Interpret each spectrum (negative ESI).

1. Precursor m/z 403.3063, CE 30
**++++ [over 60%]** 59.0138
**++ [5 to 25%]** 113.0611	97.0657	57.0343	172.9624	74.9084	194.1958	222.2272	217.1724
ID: Ion formula probably C22H43O6-. The spectrum may be mixed. It comes off at 4.8 min.

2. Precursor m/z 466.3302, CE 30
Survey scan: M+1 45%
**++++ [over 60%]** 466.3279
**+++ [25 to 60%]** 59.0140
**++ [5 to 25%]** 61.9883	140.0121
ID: Ion formula probably C23H49NO6P-. It comes off at 4.8 min.

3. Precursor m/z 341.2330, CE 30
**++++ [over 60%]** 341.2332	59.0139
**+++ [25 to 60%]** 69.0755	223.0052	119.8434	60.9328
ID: Ion formula probably C19H33O5-. The spectrum may be mixed. It comes off at 4.8 min.

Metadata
Organism or sample type: Caenorhabditis elegans
Mass spectrometer: Thermo Orbitrap ID-X Tribrid
This injection: genotype: wild type; material: whole worms (day 1 adults); method: negative mode lipidomics, C18; medium: NGM plates with OP50, 51 mM NaCl; time: day 1 adult; chromatography: Reversed phase; Thermo Accucore Vanquish C18+ UHPLC (100 x 2.1mm, 1.5um)
Title: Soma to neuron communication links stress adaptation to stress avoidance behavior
